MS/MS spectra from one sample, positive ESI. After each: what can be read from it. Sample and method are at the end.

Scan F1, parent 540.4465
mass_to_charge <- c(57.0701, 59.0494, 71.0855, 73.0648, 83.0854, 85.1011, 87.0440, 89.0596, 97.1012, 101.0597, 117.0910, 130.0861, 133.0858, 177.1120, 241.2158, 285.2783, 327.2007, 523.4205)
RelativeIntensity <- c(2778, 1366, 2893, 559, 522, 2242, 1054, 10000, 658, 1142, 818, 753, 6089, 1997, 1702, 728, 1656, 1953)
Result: Tentatively CCCCCCCCCCCCCCOCCOCCOCCOCCOCCOCCOCCO or a related isomer (C28H58O8, [M+NH4]+). Likely class: Organooxygen compounds. Eluted at 8.1 min.
Assigned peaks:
57.0701 = C4H9+
59.0494 = C3H7O+
71.0855 = C5H11+
73.0648 = C4H9O+
83.0854 = C6H11+
85.1011 = C6H13+
87.0440 = C4H7O2+
97.1012 = C7H13+
101.0597 = C5H9O2+
117.0910 = C6H13O2+
241.2158 = C15H29O2+
285.2783 = C18H37O2+
327.2007 = C14H31O8+
523.4205 = C28H59O8+ (NH3 lost)
Structure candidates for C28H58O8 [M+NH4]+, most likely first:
CCCCCCCCCCCCCCOCCOCCOCCOCCOCCOCCOCCO, p=0.51
not listed, p=0.49

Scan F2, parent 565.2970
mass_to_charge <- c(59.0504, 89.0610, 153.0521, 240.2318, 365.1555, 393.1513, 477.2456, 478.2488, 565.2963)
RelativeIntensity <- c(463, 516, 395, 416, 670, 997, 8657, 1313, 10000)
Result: Tentative composition C28H46NaO10+. Another ion of the same compound would help confirm this. Eluted at 8.1 min.
Assigned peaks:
153.0521 = C6H10NaO3+
365.1555 = C17H26NaO7+
393.1513 = C18H26NaO8+
477.2456 = C24H38NaO8+ (C4H8O2 lost)
565.2963 = C28H46NaO10+ (precursor)

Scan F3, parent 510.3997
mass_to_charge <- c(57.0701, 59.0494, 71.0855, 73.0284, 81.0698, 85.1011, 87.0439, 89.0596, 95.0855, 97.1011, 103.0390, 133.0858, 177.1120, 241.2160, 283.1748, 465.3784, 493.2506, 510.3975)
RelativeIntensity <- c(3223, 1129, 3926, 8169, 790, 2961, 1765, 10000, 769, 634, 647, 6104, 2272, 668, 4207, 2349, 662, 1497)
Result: Ion C26H56NO8+, likely [M+NH4]+ of C26H52O8; structure open. Eluted at 8.1 min.
Assigned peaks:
57.0701 = C4H9+
59.0494 = C3H7O+
71.0855 = C5H11+
73.0284 = C3H5O2+
81.0698 = C6H9+
85.1011 = C6H13+
87.0439 = C4H7O2+
89.0596 = C4H9O2+
95.0855 = C7H11+
97.1011 = C7H13+
103.0390 = C4H7O3+
133.0858 = C6H13O3+
177.1120 = C8H17O4+
241.2160 = C15H29O2+
283.1748 = C12H27O7+
465.3784 = C25H53O7+ (CH3NO lost)
510.3975 = C26H56NO8+ (precursor)
Structure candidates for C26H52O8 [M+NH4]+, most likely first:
CCCCCCCCCCCCCC(=O)OCCOCCOCCOCCOCCOCCO, p=0.35
CCCCCCCCCCCCCOCCOCCOCCOCCOCCOCCC(=O)O, p=0.06
not listed, p=0.59

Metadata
Source given for the study: built environment
Instrument: Q Exactive
This injection: setting: research building; surface location: 2nd floor west lounge; material: whiteboard surface swab; extract: 50% ethanol; method: C18 positive ESI Q Exactive Plus
Dataset: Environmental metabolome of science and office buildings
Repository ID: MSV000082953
